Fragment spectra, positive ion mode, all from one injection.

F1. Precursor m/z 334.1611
60.045: 13 [C2H6NO+] | 74.060: 13 [C3H8NO+] | 86.097: 83 [C5H12N+] | 87.055: 9 [C3H7N2O+] | 101.071: 13 [C4H9N2O+] | 173.129: 87 [C8H17N2O2+] | 187.144: 73 [C9H19N2O2+] | 201.123: 100 [C9H17N2O3+] | 215.139: 23 [C10H19N2O3+] | 229.119: 14 [C10H17N2O4+]
Result: Likely formula C13H23N3O7 ([M+H]+, ion C13H24N3O7+). Class: Polypeptides. Retention 1.0 min.
Possible structures for C13H23N3O7 [M+H]+ (probability): Ser-Leu-Asp, CC(C)CC(NC(=O)C(N)CO)C(=O)NC(CC(=O)O)C(=O)O, p=11% | Ser-Ile-Asp, CCC(C)C(NC(=O)C(N)CO)C(=O)NC(CC(=O)O)C(=O)O, p=3% | something else, p=86%

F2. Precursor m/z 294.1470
84.045: 12 [C4H6NO+] | 86.097: 9 [C5H12N+] | 120.081: 100 [C8H10N+] | 130.050: 40 [C5H8NO3+] | 147.077: 68 [C5H11N2O3+] | 230.139: 12 | 258.134: 17 | 276.144: 30 | 277.119: 10 [C14H17N2O4+] | 294.145: 18 [precursor]
Result: Likely formula C14H19N3O4 ([M+H]+, ion C14H20N3O4+). Retention 1.0 min.

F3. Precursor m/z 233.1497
56.050: 8 [C3H6N+] | 72.081: 3 | 74.060: 100 [C3H8NO+] | 84.045: 3 | 86.097: 20 [C5H12N+] | 101.071: 4 | 132.102: 29 [C6H14NO2+] | 187.144: 21 [C9H19N2O2+] | 215.139: 7 [C10H19N2O3+] | 233.150: 19 [precursor]
Result: Likely formula C10H20N2O4 ([M+H]+, ion C10H21N2O4+). Class: Carboxylic acids and derivatives. Retention 1.0 min.
Possible structures for C10H20N2O4 [M+H]+ (probability): Threonylleucine, CC(C)CC(NC(=O)C(N)C(C)O)C(=O)O, p=30% | Thr-Ile, CCC(C)C(NC(=O)C(N)C(C)O)C(=O)O, p=10% | something else, p=60%

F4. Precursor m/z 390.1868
84.045: 27 [C4H6NO+] | 86.097: 100 [C5H12N+] | 102.055: 28 [C4H8NO2+] | 129.066: 18 [C5H9N2O2+] | 130.050: 21 [C5H8NO3+] | 148.061: 62 [C5H10NO4+] | 197.129: 44 [C10H17N2O2+] | 215.139: 70 [C10H19N2O3+] | 243.134: 33 [C11H19N2O4+] | 259.093: 16 [C10H15N2O6+]
Result: [M+H]+ of C16H27N3O8; a weak lead is Glu-Leu-Glu, CC(C)CC(NC(=O)C(N)CCC(=O)O)C(=O)NC(CCC(=O)O)C(=O)O or something close to it. Retention 1.0 min.
Possible structures for C16H27N3O8 [M+H]+ (probability): Glu-Leu-Glu, CC(C)CC(NC(=O)C(N)CCC(=O)O)C(=O)NC(CCC(=O)O)C(=O)O, p=62% | Glu-Ile-Glu, CCC(C)C(NC(=O)C(N)CCC(=O)O)C(=O)NC(CCC(=O)O)C(=O)O, p=4% | something else, p=34%

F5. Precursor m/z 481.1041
84.045: 58 [C4H6NO+] | 122.027: 46 [C3H8NO2S+] | 130.050: 34 [C5H8NO3+] | 171.077: 38 [C7H11N2O3+] | 181.061: 31 [C8H9N2O3+] | 184.061: 56 [C8H10NO4+] | 199.072: 59 [C8H11N2O4+] | 231.044: 72 | 251.070: 44 | 352.064: 100 [C11H18N3O6S2+]
Result: Best ion formula, uncertain: C16H25N4O9S2+. This scan alone may not settle the call. Retention 1.1 min.

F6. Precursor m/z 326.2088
70.066: 95 [C4H8N+] | 86.097: 22 [C5H12N+] | 98.060: 7 [C5H8NO+] | 116.071: 26 [C5H10NO2+] | 173.961: 8 | 183.149: 41 [C10H19N2O+] | 211.144: 42 [C11H19N2O2+] | 213.123: 100 [C10H17N2O3+] | 282.041: 7 | 326.208: 15 [precursor]
Result: [M+H]+ of C16H27N3O4; a weak lead is Ile-Pro-Pro, CCC(C)C(N)C(=O)N1CCCC1C(=O)N1CCCC1C(=O)O or something close to it. Class: Polypeptides. Retention 1.1 min.
Possible structures for C16H27N3O4 [M+H]+ (probability): Ile-Pro-Pro, CCC(C)C(N)C(=O)N1CCCC1C(=O)N1CCCC1C(=O)O, p=56% | Leu-Pro-Pro, CC(C)CC(N)C(=O)N1CCCC1C(=O)N1CCCC1C(=O)O, p=13% | something else, p=31%

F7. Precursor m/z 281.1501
55.055: 4 | 72.081: 73 [C4H10N+] | 91.054: 3 | 104.053: 3 | 119.049: 5 [C8H7O+] | 136.076: 100 [C8H10NO+] | 165.055: 4 | 182.081: 13 [C9H12NO3+] | 235.145: 3 | 281.150: 10 [precursor]
Result: [M+H]+ of C14H20N2O4; a weak lead is Val-Tyr, CC(C)C(N)C(=O)NC(Cc1ccc(O)cc1)C(=O)O or something close to it. Class: Carboxylic acids and derivatives. Retention 1.1 min.
Possible structures for C14H20N2O4 [M+H]+ (probability): Val-Tyr, CC(C)C(N)C(=O)NC(Cc1ccc(O)cc1)C(=O)O, p=22% | Tyrosyl-Valine, CC(C)C(NC(=O)C(N)Cc1ccc(O)cc1)C(=O)O, p=5% | something else, p=73%

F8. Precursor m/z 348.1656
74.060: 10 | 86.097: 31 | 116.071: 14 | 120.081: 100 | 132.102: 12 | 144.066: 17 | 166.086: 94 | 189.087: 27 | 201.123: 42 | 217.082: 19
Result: Fragments with one fitting formula: 144.066 C6H10NO3+, 132.102 C6H14NO2+, 120.081 C8H10N+, 116.071 C5H10NO2+, 86.097 C5H12N+, 74.060 C3H8NO+. Commonly read as 120.081 (phenylalanine immonium), 86.097 (leucine or isoleucine immonium), though other structures fit. Retention 1.1 min.

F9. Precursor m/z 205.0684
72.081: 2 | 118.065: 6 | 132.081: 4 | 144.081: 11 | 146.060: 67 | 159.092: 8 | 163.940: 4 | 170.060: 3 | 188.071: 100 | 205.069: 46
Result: Best ion formula, uncertain: C6H14NaO6+. Much of the strong signal is not assigned to this ion. Retention 1.2 min.

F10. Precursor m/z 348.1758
74.060: 19 [C3H8NO+] | 86.097: 64 [C5H12N+] | 120.081: 24 [C8H10N+] | 132.102: 23 [C6H14NO2+] | 144.066: 31 [C6H10NO3+] | 166.087: 22 [C9H12NO2+] | 171.077: 22 [C7H11N2O3+] | 189.087: 68 [C7H13N2O4+] | 201.124: 100 [C9H17N2O3+] | 217.082: 55 [C8H13N2O5+]
Result: Best ion formula, uncertain: C14H26N3O7+. Retention 1.2 min.

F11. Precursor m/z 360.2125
72.081: 45 [C4H10N+] | 86.097: 100 [C5H12N+] | 148.060: 18 [C5H10NO4+] | 185.165: 79 [C10H21N2O+] | 199.181: 12 [C11H23N2O+] | 200.184: 4 | 213.160: 32 [C11H21N2O2+] | 227.176: 5 [C12H23N2O2+] | 247.128: 7 [C10H19N2O5+] | 261.145: 8 [C11H21N2O5+]
Result: [M+H]+ of C16H29N3O6; a weak lead is Ile-Val-Glu, CCC(C)C(N)C(=O)NC(C(=O)NC(CCC(=O)O)C(=O)O)C(C)C or something close to it. Retention 1.2 min.
Possible structures for C16H29N3O6 [M+H]+ (probability): Leu-Val-Glu, CC(C)CC(N)C(=O)NC(C(=O)NC(CCC(=O)O)C(=O)O)C(C)C, p=18% | Ile-Val-Glu, CCC(C)C(N)C(=O)NC(C(=O)NC(CCC(=O)O)C(=O)O)C(C)C, p=9% | Val-Leu-Glu, CC(C)CC(NC(=O)C(N)C(C)C)C(=O)NC(CCC(=O)O)C(=O)O, p=4% | something else, p=69%

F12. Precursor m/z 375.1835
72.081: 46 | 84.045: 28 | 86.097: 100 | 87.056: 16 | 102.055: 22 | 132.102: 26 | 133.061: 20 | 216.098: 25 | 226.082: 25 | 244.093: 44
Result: Fragments with one fitting formula: 132.102 C6H14NO2+, 102.055 C4H8NO2+, 87.056 C3H7N2O+, 86.097 C5H12N+, 84.045 C4H6NO+, 72.081 C4H10N+. Commonly read as 86.097 (leucine or isoleucine immonium), 84.045 (glutamate or glutamine fragment), though other structures fit. Retention 1.2 min.

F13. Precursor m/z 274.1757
72.081: 49 [C4H10N+] | 86.097: 28 [C5H12N+] | 115.087: 36 [C5H11N2O+] | 118.086: 14 [C5H12NO2+] | 129.102: 100 [C6H13N2O+] | 132.102: 22 [C6H14NO2+] | 143.082: 25 [C6H11N2O2+] | 157.097: 22 [C7H13N2O2+] | 157.134: 4 [C8H17N2O+] | 203.139: 7 [C9H19N2O3+]
Result: Best ion formula, uncertain: C12H24N3O4+. This scan alone may not settle the call. Retention 1.2 min.

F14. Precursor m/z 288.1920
60.045: 2 | 70.066: 3 | 72.081: 61 [C4H10N+] | 86.097: 6 [C5H12N+] | 118.086: 6 [C5H12NO2+] | 143.118: 100 [C7H15N2O+] | 171.113: 35 [C8H15N2O2+] | 175.119: 2 | 217.155: 3
Result: Likely Ala-Val-Val, CC(N)C(=O)NC(C(=O)NC(C(=O)O)C(C)C)C(C)C or a close isomer (C13H25N3O4, [M+H]+). Class: Polypeptides. Retention 1.2 min.
Possible structures for C13H25N3O4 [M+H]+ (probability): Ala-Val-Val, CC(N)C(=O)NC(C(=O)NC(C(=O)O)C(C)C)C(C)C, p=70% | something else, p=30%

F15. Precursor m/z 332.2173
72.081: 35 [C4H10N+] | 86.097: 100 [C5H12N+] | 173.092: 12 [C7H13N2O3+] | 185.165: 47 [C10H21N2O+] | 187.108: 29 [C8H15N2O3+] | 187.144: 10 [C9H19N2O2+] | 199.181: 23 [C11H23N2O+] | 201.087: 8 [C8H13N2O4+] | 213.160: 20 [C11H21N2O2+] | 227.176: 10 [C12H23N2O2+]
Result: Likely formula C15H29N3O5 ([M+H]+, ion C15H30N3O5+). Retention 1.2 min.
Possible structures for C15H29N3O5 [M+H]+ (probability): Ile-Ile-Ser, CCC(C)C(N)C(=O)NC(C(=O)NC(CO)C(=O)O)C(C)CC, p=9% | Ile-Leu-Ser, CCC(C)C(N)C(=O)NC(CC(C)C)C(=O)NC(CO)C(=O)O, p=8% | Leu-Ile-Ser, CCC(C)C(NC(=O)C(N)CC(C)C)C(=O)NC(CO)C(=O)O, p=7% | Leu-Leu-Ser, CC(C)CC(N)C(=O)NC(CC(C)C)C(=O)NC(CO)C(=O)O, p=5% | something else, p=71%

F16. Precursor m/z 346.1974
72.081: 100 [C4H10N+] | 84.045: 11 [C4H6NO+] | 86.097: 31 [C5H12N+] | 102.055: 13 [C4H8NO2+] | 118.086: 89 [C5H12NO2+] | 183.113: 80 [C9H15N2O2+] | 199.181: 11 [C11H23N2O+] | 201.124: 70 [C9H17N2O3+] | 211.108: 16 [C10H15N2O3+] | 229.119: 18 [C10H17N2O4+]
Result: [M+H]+ of C15H27N3O6; a weak lead is Glu-Val-Val, CC(C)C(NC(=O)C(NC(=O)C(N)CCC(=O)O)C(C)C)C(=O)O or something close to it. Retention 1.3 min.
Possible structures for C15H27N3O6 [M+H]+ (probability): Glu-Val-Val, CC(C)C(NC(=O)C(NC(=O)C(N)CCC(=O)O)C(C)C)C(=O)O, p=59% | something else, p=41%

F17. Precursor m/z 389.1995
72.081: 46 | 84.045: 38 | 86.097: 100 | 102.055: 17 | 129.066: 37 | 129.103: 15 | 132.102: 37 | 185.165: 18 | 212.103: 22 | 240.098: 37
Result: Fragments with one fitting formula: 132.102 C6H14NO2+, 129.103 C6H13N2O+, 129.066 C5H9N2O2+, 102.055 C4H8NO2+, 86.097 C5H12N+, 84.045 C4H6NO+, 72.081 C4H10N+. Commonly read as 86.097 (leucine or isoleucine immonium), 84.045 (glutamate or glutamine fragment), though other structures fit. Retention 1.3 min.

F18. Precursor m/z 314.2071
70.066: 21 [C4H8N+] | 72.081: 63 [C4H10N+] | 86.097: 6 [C5H12N+] | 116.071: 100 [C5H10NO2+] | 135.102: 2 | 136.076: 2 | 169.134: 3 | 171.149: 53 [C9H19N2O+] | 197.129: 3 | 199.144: 22 [C10H19N2O2+]
Result: [M+H]+ of C15H27N3O4; a weak lead is Val-Val-Pro, CC(C)C(N)C(=O)NC(C(=O)N1CCCC1C(=O)O)C(C)C or something close to it. Retention 1.3 min.
Possible structures for C15H27N3O4 [M+H]+ (probability): Val-Val-Pro, CC(C)C(N)C(=O)NC(C(=O)N1CCCC1C(=O)O)C(C)C, p=61% | something else, p=39%

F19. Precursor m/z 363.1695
72.081: 100 [C4H10N+] | 86.097: 19 [C5H12N+] | 113.071: 52 [C5H9N2O+] | 161.075: 29 [C6H13N2OS+] | 175.108: 46 [C7H15N2O3+] | 186.124: 18 [C8H16N3O2+] | 189.069: 28 [C7H13N2O2S+] | 216.113: 28 [C12H14N3O+] | 309.182: 19 | 363.166: 8
Result: Best ion formula, uncertain: C14H27N4O5S+. Retention 1.3 min.

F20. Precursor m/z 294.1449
83.061: 46 [C4H7N2+] | 84.045: 32 [C4H6NO+] | 86.097: 13 [C5H12N+] | 101.071: 12 [C4H9N2O+] | 120.081: 100 [C8H10N+] | 166.086: 59 [C9H12NO2+] | 177.102: 34 [C10H13N2O+] | 231.113: 40 [C13H15N2O2+] | 276.135: 89 [C14H18N3O3+] | 277.119: 36 [C14H17N2O4+]
Result: [M+H]+ of C14H19N3O4; a weak lead is Gln-Phe, NC(=O)CCC(N)C(=O)NC(Cc1ccccc1)C(=O)O or something close to it. Class: Carboxylic acids and derivatives. Retention 1.3 min.
Possible structures for C14H19N3O4 [M+H]+ (probability): Gln-Phe, NC(=O)CCC(N)C(=O)NC(Cc1ccccc1)C(=O)O, p=68% | something else, p=32%

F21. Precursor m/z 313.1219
56.050: 27 [C3H6N+] | 61.011: 6 [C2H5S+] | 70.066: 5 [C4H8N+] | 74.061: 4 | 86.097: 9 [C5H12N+] | 104.053: 53 [C4H10NS+] | 136.076: 100 [C8H10NO+] | 150.059: 7 [C5H12NO2S+] | 182.081: 10 [C9H12NO3+] | 313.122: 8 [precursor]
Result: Likely Methionyl-tyrosine, CSCCC(N)C(=O)NC(Cc1ccc(O)cc1)C(=O)O or a close isomer (C14H20N2O4S, [M+H]+). Retention 1.4 min.
Possible structures for C14H20N2O4S [M+H]+ (probability): Methionyl-tyrosine, CSCCC(N)C(=O)NC(Cc1ccc(O)cc1)C(=O)O, p=74% | Tyr-Met, CSCCC(NC(=O)C(N)Cc1ccc(O)cc1)C(=O)O, p=3% | something else, p=23%

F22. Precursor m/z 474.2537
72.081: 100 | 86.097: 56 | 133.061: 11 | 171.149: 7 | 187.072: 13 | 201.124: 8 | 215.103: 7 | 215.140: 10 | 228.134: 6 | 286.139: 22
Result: Fragments with one fitting formula: 171.149 C9H19N2O+, 86.097 C5H12N+, 72.081 C4H10N+. Commonly read as 86.097 (leucine or isoleucine immonium), though other structures fit. Retention 1.4 min.

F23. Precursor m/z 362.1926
74.060: 36 [C3H8NO+] | 86.097: 78 [C5H12N+] | 102.055: 18 [C4H8NO2+] | 116.071: 20 [C5H10NO2+] | 132.102: 75 [C6H14NO2+] | 140.071: 69 [C7H10NO2+] | 168.066: 24 [C8H10NO3+] | 185.092: 37 [C8H13N2O3+] | 203.103: 100 [C8H15N2O4+] | 231.098: 82 [C9H15N2O5+]
Result: [M+H]+ of C15H27N3O7; a weak lead is Thr-Glu-Ile, CCC(C)C(NC(=O)C(CCC(=O)O)NC(=O)C(N)C(C)O)C(=O)O or something close to it. Retention 1.4 min.
Possible structures for C15H27N3O7 [M+H]+ (probability): Thr-Glu-Leu, CC(C)CC(NC(=O)C(CCC(=O)O)NC(=O)C(N)C(C)O)C(=O)O, p=25% | Thr-Glu-Ile, CCC(C)C(NC(=O)C(CCC(=O)O)NC(=O)C(N)C(C)O)C(=O)O, p=9% | something else, p=66%

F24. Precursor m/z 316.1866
70.066: 13 [C4H8N+] | 72.081: 17 [C4H10N+] | 86.097: 100 [C5H12N+] | 116.071: 100 [C5H10NO2+] | 171.149: 11 [C9H19N2O+] | 173.129: 62 [C8H17N2O2+] | 199.181: 38 [C11H23N2O+] | 201.124: 13 [C9H17N2O3+] | 203.139: 8 [C9H19N2O3+] | 227.176: 15 [C12H23N2O2+]
Result: [M+H]+ of C14H25N3O5; a weak lead is Ser-Leu-Pro, CC(C)CC(NC(=O)C(N)CO)C(=O)N1CCCC1C(=O)O or something close to it. Retention 1.4 min.
Possible structures for C14H25N3O5 [M+H]+ (probability): Ser-Ile-Pro, CCC(C)C(NC(=O)C(N)CO)C(=O)N1CCCC1C(=O)O, p=17% | Ser-Leu-Pro, CC(C)CC(NC(=O)C(N)CO)C(=O)N1CCCC1C(=O)O, p=5% | Ile-Ser-Pro, CCC(C)C(N)C(=O)NC(CO)C(=O)N1CCCC1C(=O)O, p=5% | something else, p=73%

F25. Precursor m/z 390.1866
84.045: 52 [C4H6NO+] | 86.097: 76 [C5H12N+] | 102.055: 24 [C4H8NO2+] | 129.066: 11 [C5H9N2O2+] | 132.102: 100 [C6H14NO2+] | 195.077: 19 [C9H11N2O3+] | 213.087: 19 [C9H13N2O4+] | 231.098: 20 [C9H15N2O5+] | 241.082: 31 [C10H13N2O5+] | 243.134: 12 [C11H19N2O4+]
Result: [M+H]+ of C16H27N3O8; a weak lead is Glu-Glu-Leu, CC(C)CC(NC(=O)C(CCC(=O)O)NC(=O)C(N)CCC(=O)O)C(=O)O or something close to it. Retention 1.4 min.
Possible structures for C16H27N3O8 [M+H]+ (probability): Glu-Glu-Leu, CC(C)CC(NC(=O)C(CCC(=O)O)NC(=O)C(N)CCC(=O)O)C(=O)O, p=34% | Glu-Glu-Ile, CCC(C)C(NC(=O)C(CCC(=O)O)NC(=O)C(N)CCC(=O)O)C(=O)O, p=10% | something else, p=56%

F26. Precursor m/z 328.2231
70.066: 14 [C4H8N+] | 72.081: 28 [C4H10N+] | 86.097: 55 [C5H12N+] | 103.076: 2 | 116.071: 100 [C5H10NO2+] | 185.165: 52 [C10H21N2O+] | 213.160: 19 [C11H21N2O2+] | 215.140: 2
Result: [M+H]+ of C16H29N3O4; a weak lead is Leu-Val-Pro, CC(C)CC(N)C(=O)NC(C(=O)N1CCCC1C(=O)O)C(C)C or something close to it. Retention 1.4 min.
Possible structures for C16H29N3O4 [M+H]+ (probability): Ile-Val-Pro, CCC(C)C(N)C(=O)NC(C(=O)N1CCCC1C(=O)O)C(C)C, p=10% | Val-Ile-Pro, CCC(C)C(NC(=O)C(N)C(C)C)C(=O)N1CCCC1C(=O)O, p=8% | Leu-Val-Pro, CC(C)CC(N)C(=O)NC(C(=O)N1CCCC1C(=O)O)C(C)C, p=6% | Val-Leu-Pro, CC(C)CC(NC(=O)C(N)C(C)C)C(=O)N1CCCC1C(=O)O, p=4% | something else, p=72%

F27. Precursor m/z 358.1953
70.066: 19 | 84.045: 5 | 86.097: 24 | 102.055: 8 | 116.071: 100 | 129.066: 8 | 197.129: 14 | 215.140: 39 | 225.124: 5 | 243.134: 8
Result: Fragments with one fitting formula: 129.066 C5H9N2O2+, 116.071 C5H10NO2+, 102.055 C4H8NO2+, 86.097 C5H12N+, 70.066 C4H8N+. Commonly read as 86.097 (leucine or isoleucine immonium), 70.066 (proline immonium), though other structures fit. Retention 1.5 min.

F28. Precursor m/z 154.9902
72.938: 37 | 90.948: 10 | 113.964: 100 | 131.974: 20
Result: Reads as inorganic or metal-containing ion. Retention 1.5 min.

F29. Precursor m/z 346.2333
72.081: 37 [C4H10N+] | 86.097: 100 [C5H12N+] | 116.071: 12 [C5H10NO2+] | 136.076: 16 [C8H10NO+] | 137.079: 12 | 183.113: 7 [C9H15N2O2+] | 199.181: 45 [C11H23N2O+] | 201.124: 19 [C9H17N2O3+] | 227.176: 17 [C12H23N2O2+] | 229.118: 22 [C10H17N2O4+]
Result: [M+H]+ of C16H31N3O5; a weak lead is Leu-Thr-Ile, CCC(C)C(NC(=O)C(NC(=O)C(N)CC(C)C)C(C)O)C(=O)O or something close to it. Retention 1.5 min.

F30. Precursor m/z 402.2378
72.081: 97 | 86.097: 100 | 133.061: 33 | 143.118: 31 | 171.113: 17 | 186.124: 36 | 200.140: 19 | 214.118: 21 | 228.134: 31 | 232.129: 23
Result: Fragments with one fitting formula: 171.113 C8H15N2O2+, 143.118 C7H15N2O+, 86.097 C5H12N+, 72.081 C4H10N+. Commonly read as 86.097 (leucine or isoleucine immonium), though other structures fit. Retention 1.5 min.

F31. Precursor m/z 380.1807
72.081: 45 [C4H10N+] | 86.097: 3 | 116.071: 11 [C5H10NO2+] | 120.081: 100 [C8H10N+] | 136.077: 4 [C8H10NO+] | 219.150: 68 [C13H19N2O+] | 233.115: 5 | 237.123: 10 [C12H17N2O3+] | 247.144: 20 [C14H19N2O2+] | 281.114: 3
Result: [M+H]+ of C18H25N3O6; a weak lead is Val-Phe-Asp, CC(C)C(N)C(=O)NC(Cc1ccccc1)C(=O)NC(CC(=O)O)C(=O)O or something close to it. Class: Polypeptides. Retention 1.5 min.
Possible structures for C18H25N3O6 [M+H]+ (probability): Val-Phe-Asp, CC(C)C(N)C(=O)NC(Cc1ccccc1)C(=O)NC(CC(=O)O)C(=O)O, p=62% | something else, p=38%

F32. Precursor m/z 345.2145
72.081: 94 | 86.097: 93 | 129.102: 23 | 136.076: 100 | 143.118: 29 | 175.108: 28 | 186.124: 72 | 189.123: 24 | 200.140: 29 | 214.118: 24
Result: Fragments with one fitting formula: 143.118 C7H15N2O+, 136.076 C8H10NO+, 129.102 C6H13N2O+, 86.097 C5H12N+, 72.081 C4H10N+. Commonly read as 136.076 (tyrosine immonium), 86.097 (leucine or isoleucine immonium), though other structures fit. Retention 1.5 min.

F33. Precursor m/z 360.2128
72.081: 14 [C4H10N+] | 86.097: 100 [C5H12N+] | 118.086: 5 [C5H12NO2+] | 132.102: 17 [C6H14NO2+] | 183.113: 16 [C9H15N2O2+] | 197.129: 6 [C10H17N2O2+] | 199.181: 38 [C11H23N2O+] | 201.124: 14 [C9H17N2O3+] | 227.176: 14 [C12H23N2O2+] | 247.129: 7 [C10H19N2O5+]
Result: Likely formula C16H29N3O6 ([M+H]+, ion C16H30N3O6+). Retention 1.5 min.
Possible structures for C16H29N3O6 [M+H]+ (probability): Ile-Ile-Asp, CCC(C)C(N)C(=O)NC(C(=O)NC(CC(=O)O)C(=O)O)C(C)CC, p=11% | Ile-Leu-Asp, CCC(C)C(N)C(=O)NC(CC(C)C)C(=O)NC(CC(=O)O)C(=O)O, p=9% | Leu-Ile-Asp, CCC(C)C(NC(=O)C(N)CC(C)C)C(=O)NC(CC(=O)O)C(=O)O, p=8% | Leu-Leu-Asp, CC(C)CC(N)C(=O)NC(CC(C)C)C(=O)NC(CC(=O)O)C(=O)O, p=6% | something else, p=66%

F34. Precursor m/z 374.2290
70.066: 3 | 72.081: 3 | 86.097: 100 [C5H12N+] | 116.071: 2 | 129.102: 2 | 148.061: 9 [C5H10NO4+] | 199.181: 53 [C11H23N2O+] | 227.176: 24 [C12H23N2O2+] | 261.145: 9 [C11H21N2O5+]
Result: [M+H]+ of C17H31N3O6; a weak lead is Ile-Ile-Glu, CCC(C)C(N)C(=O)NC(C(=O)NC(CCC(=O)O)C(=O)O)C(C)CC or something close to it. Retention 1.6 min.
Possible structures for C17H31N3O6 [M+H]+ (probability): Ile-Ile-Glu, CCC(C)C(N)C(=O)NC(C(=O)NC(CCC(=O)O)C(=O)O)C(C)CC, p=17% | Leu-Leu-Glu, CC(C)CC(N)C(=O)NC(CC(C)C)C(=O)NC(CCC(=O)O)C(=O)O, p=10% | Ile-Leu-Glu, CCC(C)C(N)C(=O)NC(CC(C)C)C(=O)NC(CCC(=O)O)C(=O)O, p=7% | Leu-Ile-Glu, CCC(C)C(NC(=O)C(N)CC(C)C)C(=O)NC(CCC(=O)O)C(=O)O, p=5% | something else, p=61%

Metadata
Mass spectrometer: Q Exactive
Method: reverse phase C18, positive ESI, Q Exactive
Material: Lettuce
Extract: methanol-water 1:1
Dataset: Burger ingredients common human diet
Tags: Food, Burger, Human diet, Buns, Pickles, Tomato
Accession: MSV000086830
